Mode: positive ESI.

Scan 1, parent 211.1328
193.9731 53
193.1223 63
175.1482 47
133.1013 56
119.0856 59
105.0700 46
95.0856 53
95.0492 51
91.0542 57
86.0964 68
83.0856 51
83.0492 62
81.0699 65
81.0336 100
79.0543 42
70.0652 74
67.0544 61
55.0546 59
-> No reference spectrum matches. No formula scored well. Neutral losses: H2O to 193.1223. Low-mass fragments fit 133.1013 C10H13+, 119.0856 C9H11+, 105.0700 C8H9+, 95.0856 C7H11+, 95.0492 C6H7O+, 91.0542 C7H7+, 86.0964 C5H12N+, 83.0856 C6H11+, 83.0492 C5H7O+, 81.0699 C6H9+, 81.0336 C5H5O+, 79.0543 C6H7+, 67.0544 C5H7+, 55.0546 C4H7+. Eluted at 2.7 min.

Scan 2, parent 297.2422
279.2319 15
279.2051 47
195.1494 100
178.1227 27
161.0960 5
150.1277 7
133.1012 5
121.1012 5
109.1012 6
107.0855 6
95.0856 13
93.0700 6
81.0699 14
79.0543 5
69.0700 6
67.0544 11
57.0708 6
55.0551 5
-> Ion formula C18H33O3+; adduct and structure open. Some main peaks are unassigned, so the spectrum may be mixed. Eluted at 2.7 min.

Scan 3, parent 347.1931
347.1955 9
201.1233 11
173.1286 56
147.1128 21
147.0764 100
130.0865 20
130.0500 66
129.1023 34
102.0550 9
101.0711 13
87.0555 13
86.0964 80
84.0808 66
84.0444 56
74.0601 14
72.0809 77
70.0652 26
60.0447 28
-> C14H27N4O6+; most likely C14H26N4O6 as [M+H]+. No structure assigned. Class: Polypeptides. (p = 0.98). Eluted at 0.6 min.
Peaks:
- m/z 60.0447 C2H6NO+
- m/z 70.0652 C4H8N+
- m/z 72.0809 C4H10N+
- m/z 74.0601 C3H8NO+
- m/z 84.0444 C4H6NO+
- m/z 84.0808 C5H10N+
- m/z 86.0964 C5H12N+
- m/z 87.0555 C3H7N2O+
- m/z 101.0711 C4H9N2O+
- m/z 102.0550 C4H8NO2+
- m/z 129.1023 C6H13N2O+
- m/z 130.0500 C5H8NO3+
- m/z 130.0865 C6H12NO2+
- m/z 147.0764 C5H11N2O3+
- m/z 147.1128 C6H15N2O2+
- m/z 173.1286 C8H17N2O2+
- m/z 201.1233 C9H17N2O3+
- m/z 347.1955 C14H27N4O6+ precursor
Structure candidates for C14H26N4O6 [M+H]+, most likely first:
- Leu-Ser-Gln, CC(C)CC(N)C(=O)NC(CO)C(=O)NC(CCC(N)=O)C(=O)O: 0.08
- Ser-Leu-Gln, CC(C)CC(NC(=O)C(N)CO)C(=O)NC(CCC(N)=O)C(=O)O: 0.06
- something else: 0.86

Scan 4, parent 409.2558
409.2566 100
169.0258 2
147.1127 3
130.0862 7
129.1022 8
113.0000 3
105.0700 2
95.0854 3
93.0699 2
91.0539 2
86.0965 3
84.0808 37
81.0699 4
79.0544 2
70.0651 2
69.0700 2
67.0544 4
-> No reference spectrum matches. Ranked ion formulas (unconfirmed): C19H33N6O4+ (score 0.11, explains 92%). Low-mass fragments fit 147.1127 C6H15N2O2+, 130.0862 C6H12NO2+, 129.1022 C6H13N2O+, 95.0854 C7H11+, 86.0965 C5H12N+, 84.0808 C5H10N+, 81.0699 C6H9+, 70.0651 C4H8N+, 67.0544 C5H7+. Eluted at 2.8 min.

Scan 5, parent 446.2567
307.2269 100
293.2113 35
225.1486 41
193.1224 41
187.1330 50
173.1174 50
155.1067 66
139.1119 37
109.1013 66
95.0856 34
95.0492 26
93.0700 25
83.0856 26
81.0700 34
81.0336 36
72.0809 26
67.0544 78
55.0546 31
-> Ion formula probably C22H40NO6S+. (p = 0.88). Eluted at 2.7 min.
Peaks:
- m/z 55.0546 C4H7+
- m/z 67.0544 C5H7+
- m/z 72.0809 C4H10N+
- m/z 81.0336 C5H5O+
- m/z 81.0700 C6H9+
- m/z 83.0856 C6H11+
- m/z 93.0700 C7H9+
- m/z 95.0492 C6H7O+
- m/z 95.0856 C7H11+
- m/z 109.1013 C8H13+
- m/z 139.1119 C9H15O+
- m/z 155.1067 C9H15O2+
- m/z 173.1174 C9H17O3+
- m/z 187.1330 C10H19O3+
- m/z 193.1224 C12H17O2+
- m/z 225.1486 C13H21O3+
- m/z 293.2113 C18H29O3+
- m/z 307.2269 C19H31O3+

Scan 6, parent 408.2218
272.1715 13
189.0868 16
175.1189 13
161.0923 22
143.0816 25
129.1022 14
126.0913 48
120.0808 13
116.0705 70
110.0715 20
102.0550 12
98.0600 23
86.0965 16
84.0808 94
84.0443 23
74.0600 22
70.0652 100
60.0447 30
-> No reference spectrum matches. No formula scored well. Low-mass fragments fit 161.0923 C6H13N2O3+, 143.0816 C6H11N2O2+, 129.1022 C6H13N2O+, 126.0913 C7H12NO+, 120.0808 C8H10N+, 116.0705 C5H10NO2+, 110.0715 C5H8N3+, 102.0550 C4H8NO2+, 98.0600 C5H8NO+, 86.0965 C5H12N+, 84.0808 C5H10N+, 84.0443 C4H6NO+, 74.0600 C3H8NO+, 70.0652 C4H8N+, 60.0447 C2H6NO+. Eluted at 1.3 min.

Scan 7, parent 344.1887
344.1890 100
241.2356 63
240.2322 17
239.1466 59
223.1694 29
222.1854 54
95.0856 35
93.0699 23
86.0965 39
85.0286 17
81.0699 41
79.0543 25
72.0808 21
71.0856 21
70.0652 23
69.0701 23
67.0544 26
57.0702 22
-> Ion formula probably C17H30NO4S+. (p = 0.69). Eluted at 2.7 min.
Peaks:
- m/z 57.0702 C4H9+
- m/z 67.0544 C5H7+
- m/z 69.0701 C5H9+
- m/z 70.0652 C4H8N+
- m/z 71.0856 C5H11+
- m/z 72.0808 C4H10N+
- m/z 79.0543 C6H7+
- m/z 81.0699 C6H9+
- m/z 85.0286 C4H5O2+
- m/z 86.0965 C5H12N+
- m/z 93.0699 C7H9+
- m/z 95.0856 C7H11+
- m/z 222.1854 C14H24NO+
- m/z 223.1694 C14H23O2+
- m/z 239.1466 C14H23OS+
- m/z 240.2322 C15H30NO+
- m/z 344.1890 C17H30NO4S+ precursor

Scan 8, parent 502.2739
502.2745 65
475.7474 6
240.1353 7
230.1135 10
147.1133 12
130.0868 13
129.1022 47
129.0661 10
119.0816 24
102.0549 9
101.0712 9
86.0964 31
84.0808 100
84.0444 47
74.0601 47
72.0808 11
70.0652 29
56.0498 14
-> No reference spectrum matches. No formula scored well. Low-mass fragments fit 147.1133 C6H15N2O2+, 130.0868 C6H12NO2+, 129.1022 C6H13N2O+, 129.0661 C5H9N2O2+, 119.0816 C4H11N2O2+, 102.0549 C4H8NO2+, 101.0712 C4H9N2O+, 86.0964 C5H12N+, 84.0808 C5H10N+, 84.0444 C4H6NO+, 74.0601 C3H8NO+, 72.0808 C4H10N+, 70.0652 C4H8N+, 56.0498 C3H6N+. Eluted at 0.7 min.

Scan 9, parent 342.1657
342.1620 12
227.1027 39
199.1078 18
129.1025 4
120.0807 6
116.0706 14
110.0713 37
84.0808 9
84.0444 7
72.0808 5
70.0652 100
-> [M+H]+ of C15H23N3O6; probably Pro-Glu-Pro, O=C(O)CCC(NC(=O)C1CCCN1)C(=O)N1CCCC1C(=O)O or a near isomer. (p = 0.72). Eluted at 0.8 min.
Peaks:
- m/z 70.0652 C4H8N+
- m/z 72.0808 C4H10N+
- m/z 84.0444 C4H6NO+
- m/z 84.0808 C5H10N+
- m/z 110.0713 C5H8N3+
- m/z 116.0706 C5H10NO2+
- m/z 120.0807 C8H10N+
- m/z 129.1025 C6H13N2O+
- m/z 199.1078 C9H15N2O3+
- m/z 227.1027 C10H15N2O4+
- m/z 342.1620 C15H24N3O6+ precursor
Structure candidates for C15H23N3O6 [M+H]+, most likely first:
- Pro-Glu-Pro, O=C(O)CCC(NC(=O)C1CCCN1)C(=O)N1CCCC1C(=O)O: 0.72
- something else: 0.28

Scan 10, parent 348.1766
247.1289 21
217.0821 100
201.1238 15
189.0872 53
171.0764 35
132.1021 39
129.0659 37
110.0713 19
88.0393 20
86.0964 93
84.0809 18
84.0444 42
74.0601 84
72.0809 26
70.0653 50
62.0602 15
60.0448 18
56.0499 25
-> Tentatively Thr-Asp-Ile, CCC(C)C(NC(=O)C(CC(=O)O)NC(=O)C(N)C(C)O)C(=O)O or a related isomer (C14H25N3O7, [M+H]+). (p = 0.52). Eluted at 2.1 min.
Peaks:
- m/z 56.0499 C3H6N+
- m/z 60.0448 C2H6NO+
- m/z 62.0602 C2H8NO+
- m/z 70.0653 C4H8N+
- m/z 72.0809 C4H10N+
- m/z 74.0601 C3H8NO+
- m/z 84.0444 C4H6NO+
- m/z 84.0809 C5H10N+
- m/z 86.0964 C5H12N+
- m/z 88.0393 C3H6NO2+
- m/z 110.0713 C5H8N3+
- m/z 129.0659 C5H9N2O2+
- m/z 132.1021 C6H14NO2+
- m/z 171.0764 C7H11N2O3+
- m/z 189.0872 C7H13N2O4+
- m/z 201.1238 C9H17N2O3+
- m/z 217.0821 C8H13N2O5+
- m/z 247.1289 C10H19N2O5+
Structure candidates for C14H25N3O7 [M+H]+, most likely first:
- Thr-Asp-Ile, CCC(C)C(NC(=O)C(CC(=O)O)NC(=O)C(N)C(C)O)C(=O)O: 0.29
- Thr-Asp-Leu, CC(C)CC(NC(=O)C(CC(=O)O)NC(=O)C(N)C(C)O)C(=O)O: 0.10
- something else: 0.61

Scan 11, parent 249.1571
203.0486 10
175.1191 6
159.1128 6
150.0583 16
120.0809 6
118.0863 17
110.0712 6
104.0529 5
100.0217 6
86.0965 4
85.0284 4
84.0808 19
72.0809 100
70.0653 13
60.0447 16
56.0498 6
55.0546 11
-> Ion formula C12H22N2NaO2+; adduct and structure open. A better scan would help confirm this. (p = 0.93). Eluted at 0.7 min.
Peaks:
- m/z 55.0546 C4H7+
- m/z 56.0498 C3H6N+
- m/z 60.0447 C2H6NO+
- m/z 70.0653 C4H8N+
- m/z 72.0809 C4H10N+
- m/z 84.0808 C5H10N+
- m/z 85.0284 C4H5O2+
- m/z 86.0965 C5H12N+
- m/z 118.0863 C5H12NO2+
- m/z 120.0809 C8H10N+
- m/z 159.1128 C7H15N2O2+ (C5H7Na lost)

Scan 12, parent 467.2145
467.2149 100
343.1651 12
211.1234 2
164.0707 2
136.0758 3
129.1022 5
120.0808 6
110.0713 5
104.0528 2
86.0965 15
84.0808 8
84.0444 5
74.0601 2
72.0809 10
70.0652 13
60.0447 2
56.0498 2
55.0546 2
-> [M+Na]+ of C24H32N2O6; best candidate, uncertain: JBIR-94, COc1cc(CCC(=O)NCCCCNC(=O)CCc2ccc(O)c(OC)c2)ccc1O. This ion alone may not settle the call. (p = 0.53). Eluted at 2.5 min.
Peaks:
- m/z 55.0546 C4H7+
- m/z 56.0498 C3H6N+
- m/z 60.0447 C2H6NO+
- m/z 70.0652 C4H8N+
- m/z 72.0809 C4H10N+
- m/z 74.0601 C3H8NO+
- m/z 84.0444 C4H6NO+
- m/z 84.0808 C5H10N+
- m/z 86.0965 C5H12N+
- m/z 120.0808 C8H10N+
- m/z 129.1022 C6H13N2O+
- m/z 136.0758 C8H10NO+
- m/z 164.0707 C9H10NO2+
- m/z 211.1234 C14H15N2+
- m/z 343.1651 C19H23N2O4+
- m/z 467.2149 C24H32N2NaO6+ precursor

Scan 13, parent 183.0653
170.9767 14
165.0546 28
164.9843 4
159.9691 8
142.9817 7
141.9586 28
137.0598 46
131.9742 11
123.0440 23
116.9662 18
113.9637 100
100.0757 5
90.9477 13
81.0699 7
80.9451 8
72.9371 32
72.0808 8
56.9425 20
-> Ion formula C9H11O4+; adduct and structure open. A better scan would help confirm this. Some main peaks are unassigned, so the spectrum may be mixed. Eluted at 1.6 min.

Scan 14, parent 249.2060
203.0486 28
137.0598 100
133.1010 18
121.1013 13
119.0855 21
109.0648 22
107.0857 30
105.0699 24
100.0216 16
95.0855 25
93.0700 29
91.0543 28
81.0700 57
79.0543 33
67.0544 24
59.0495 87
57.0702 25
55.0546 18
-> C13H29O4+; most likely C13H28O4 as [M+H]+. No structure assigned. A better scan would help confirm this. (p = 0.92). Eluted at 2.8 min.
Peaks:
- m/z 55.0546 C4H7+
- m/z 57.0702 C4H9+
- m/z 59.0495 C3H7O+
- m/z 67.0544 C5H7+
- m/z 79.0543 C6H7+
- m/z 81.0700 C6H9+
- m/z 91.0543 C7H7+
- m/z 93.0700 C7H9+
- m/z 95.0855 C7H11+
- m/z 105.0699 C8H9+
- m/z 107.0857 C8H11+
- m/z 109.0648 C7H9O+
- m/z 119.0855 C9H11+
- m/z 121.1013 C9H13+
- m/z 133.1010 C10H13+

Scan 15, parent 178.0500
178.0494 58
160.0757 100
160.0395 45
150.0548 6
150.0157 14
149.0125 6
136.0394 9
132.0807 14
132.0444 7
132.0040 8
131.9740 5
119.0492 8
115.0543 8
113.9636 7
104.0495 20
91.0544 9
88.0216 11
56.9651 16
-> Ion formula C9H8NO3+; adduct and structure open. Eluted at 1.9 min.

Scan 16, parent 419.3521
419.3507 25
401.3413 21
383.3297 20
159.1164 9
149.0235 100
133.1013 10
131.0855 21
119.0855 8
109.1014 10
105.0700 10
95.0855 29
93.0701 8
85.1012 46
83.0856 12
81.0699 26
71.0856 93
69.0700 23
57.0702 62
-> C27H47O3+; most likely C27H46O3 as [M+H]+. No structure assigned. (p = 0.76). Eluted at 0.2 min.
Peaks:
- m/z 57.0702 C4H9+
- m/z 69.0700 C5H9+
- m/z 71.0856 C5H11+
- m/z 81.0699 C6H9+
- m/z 83.0856 C6H11+
- m/z 85.1012 C6H13+
- m/z 93.0701 C7H9+
- m/z 95.0855 C7H11+
- m/z 105.0700 C8H9+
- m/z 109.1014 C8H13+
- m/z 119.0855 C9H11+
- m/z 131.0855 C10H11+
- m/z 133.1013 C10H13+
- m/z 159.1164 C12H15+
- m/z 383.3297 C27H43O+ (2 H2O lost)
- m/z 401.3413 C27H45O2+ (H2O lost)
- m/z 419.3507 C27H47O3+ precursor
Structure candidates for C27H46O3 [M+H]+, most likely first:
- 7alpha,25-dihydroxycholesterol, CC(CCCC(C)(C)O)C1CCC2C3C(O)C=C4CC(O)CCC4(C)C3CCC12C: 0.25
- CC(C)CCCC(C)C1CCC2C3CC(=O)C4CC(O)C(O)CC4(C)C3CCC12C: 0.08
- CC(C)CCCC(C)C1CCC2C3CC4OC45C(O)C(O)CCC5(C)C3CCC12C: 0.07
- CC(C)CCCC(C)C1CCC2C3C(O)C=C4CC(O)C(O)CC4(C)C3CCC12C: 0.06
- CC(C)CCCC(C)C1CCC2C3CC(=O)C4C(O)C(O)CCC4(C)C3CCC12C: 0.05
- something else: 0.49

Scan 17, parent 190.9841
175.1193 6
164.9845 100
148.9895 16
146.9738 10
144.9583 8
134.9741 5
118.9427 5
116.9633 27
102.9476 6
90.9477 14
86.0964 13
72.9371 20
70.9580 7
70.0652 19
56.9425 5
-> Likely inorganic or metal-containing ion. (p = 0.80). Eluted at 1.0 min.

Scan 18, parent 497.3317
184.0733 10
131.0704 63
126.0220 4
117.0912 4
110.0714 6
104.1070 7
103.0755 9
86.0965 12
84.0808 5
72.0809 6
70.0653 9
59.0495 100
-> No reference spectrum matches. No formula scored well. Low-mass fragments fit 131.0704 C6H11O3+, 110.0714 C5H8N3+, 104.1070 C5H14NO+, 103.0755 C5H11O2+, 86.0965 C5H12N+, 72.0809 C4H10N+, 70.0653 C4H8N+, 59.0495 C3H7O+. Eluted at 2.8 min.

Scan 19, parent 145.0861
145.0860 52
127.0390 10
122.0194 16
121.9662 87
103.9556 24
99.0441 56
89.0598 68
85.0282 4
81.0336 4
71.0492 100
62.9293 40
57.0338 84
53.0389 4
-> Ion formula C7H13O3+; adduct and structure open. (p = 1.00). Eluted at 2.2 min.
Peaks:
- m/z 53.0389 C4H5+ (C3H8O3 lost)
- m/z 57.0338 C3H5O+ (C4H8O2 lost)
- m/z 71.0492 C4H7O+ (C3H6O2 lost)
- m/z 81.0336 C5H5O+ (C2H8O2 lost)
- m/z 85.0282 C4H5O2+ (C3H8O lost)
- m/z 89.0598 C4H9O2+ (C3H4O lost)
- m/z 99.0441 C5H7O2+ (C2H6O lost)
- m/z 145.0860 C7H13O3+ precursor
Structure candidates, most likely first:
- 1-butyrylglycerol, CCCC(=O)OCC(O)CO as [M+H-H2O]+: 0.21
- 3-oxopropyl butanoate, CCCC(=O)OCCC=O as [M+H]+: 0.03
- something else: 0.76

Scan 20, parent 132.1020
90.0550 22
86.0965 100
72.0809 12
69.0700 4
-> Tentatively Leucine, CC(C)CC(N)C(=O)O or a related isomer (C6H13NO2, [M+H]+). (p = 0.54). Eluted at 0.5 min.
Peaks:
- m/z 69.0700 C5H9+ (CH5NO2 lost)
- m/z 72.0809 C4H10N+ (C2H4O2 lost)
- m/z 86.0965 C5H12N+ (CH2O2 lost)
- m/z 90.0550 C3H8NO2+ (C3H6 lost)
Structure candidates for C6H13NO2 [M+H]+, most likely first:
- Leucine, CC(C)CC(N)C(=O)O: 0.16
- Isoleucine, CCC(C)C(N)C(=O)O: 0.09
- something else: 0.75

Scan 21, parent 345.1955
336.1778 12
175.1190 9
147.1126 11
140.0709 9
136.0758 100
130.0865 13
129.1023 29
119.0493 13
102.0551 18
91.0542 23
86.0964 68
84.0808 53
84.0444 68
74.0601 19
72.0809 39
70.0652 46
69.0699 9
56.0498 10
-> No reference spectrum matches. Ranked ion formulas (unconfirmed): C15H29N4O3S+ (score 0.44, explains 96%). Low-mass fragments fit 147.1126 C6H15N2O2+, 140.0709 C7H10NO2+, 136.0758 C8H10NO+, 130.0865 C6H12NO2+, 129.1023 C6H13N2O+, 102.0551 C4H8NO2+, 91.0542 C7H7+, 86.0964 C5H12N+, 84.0808 C5H10N+, 84.0444 C4H6NO+, 74.0601 C3H8NO+, 72.0809 C4H10N+, 70.0652 C4H8N+, 69.0699 C5H9+, 56.0498 C3H6N+. Eluted at 1.9 min.

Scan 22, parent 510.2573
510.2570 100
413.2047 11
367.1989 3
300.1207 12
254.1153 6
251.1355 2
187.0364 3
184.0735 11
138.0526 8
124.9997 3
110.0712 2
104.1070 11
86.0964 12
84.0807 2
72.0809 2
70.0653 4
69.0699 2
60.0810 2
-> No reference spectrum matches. Ranked ion formulas (unconfirmed): C21H41N3O9P+ (score 0.12, explains 100%); C26H37N3NaO6+ (score 0.08, explains 100%). Low-mass fragments fit 110.0712 C5H8N3+, 104.1070 C5H14NO+, 86.0964 C5H12N+, 84.0807 C5H10N+, 72.0809 C4H10N+, 70.0653 C4H8N+, 69.0699 C5H9+, 60.0810 C3H10N+. Eluted at 2.8 min.

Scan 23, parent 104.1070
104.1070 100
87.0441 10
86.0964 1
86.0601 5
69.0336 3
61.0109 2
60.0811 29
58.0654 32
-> Likely Choline, C[N+](C)(C)CCO (C5H14NO, [M]+). (p = 0.77). Eluted at 2.7 min.
Peaks:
- m/z 58.0654 C3H8N+ dimethyliminium
- m/z 60.0811 C3H10N+ protonated trimethylamine
- m/z 86.0964 C5H12N+ (H2O lost)
- m/z 104.1070 C5H14NO+ precursor
Structure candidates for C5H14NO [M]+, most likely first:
- Choline, C[N+](C)(C)CCO: 0.77
- something else: 0.23

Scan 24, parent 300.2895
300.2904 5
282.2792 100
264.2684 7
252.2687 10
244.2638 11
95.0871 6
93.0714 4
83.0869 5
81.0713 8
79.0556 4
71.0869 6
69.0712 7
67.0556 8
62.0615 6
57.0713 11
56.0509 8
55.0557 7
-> C18H38NO2+; most likely C18H37NO2 as [M+H]+. No structure assigned. (p = 0.86). Eluted at 2.9 min.
Peaks:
- m/z 244.2638 C15H34NO+ (C3H4O lost)
- m/z 252.2687 C17H34N+ (CH4O2 lost)
- m/z 264.2684 C18H34N+ (2 H2O lost)
- m/z 282.2792 C18H36NO+ (H2O lost)
- m/z 300.2904 C18H38NO2+ precursor

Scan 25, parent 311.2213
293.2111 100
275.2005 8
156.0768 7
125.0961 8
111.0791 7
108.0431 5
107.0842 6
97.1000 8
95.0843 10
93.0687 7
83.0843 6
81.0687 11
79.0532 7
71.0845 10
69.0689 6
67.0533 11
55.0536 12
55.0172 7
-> Ion formula C18H31O4+; adduct and structure open. A better scan would help confirm this. (p = 0.98). Eluted at 2.9 min.
Peaks:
- m/z 55.0172 C3H3O+
- m/z 55.0536 C4H7+
- m/z 67.0533 C5H7+
- m/z 69.0689 C5H9+
- m/z 125.0961 C8H13O+
- m/z 275.2005 C18H27O2+ (2 H2O lost)
- m/z 293.2111 C18H29O3+ (H2O lost)

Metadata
Source: Mus musculus
Acquired on: Q Exactive
Material: large intestine tissue
Method: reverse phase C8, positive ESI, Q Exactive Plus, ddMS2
Treatment: uninfected control
Time: 12 days post infection
Setting: 7.5 cm from anus
Health: healthy
Dataset: Mice GIMap Large-Intestine Positive
Repository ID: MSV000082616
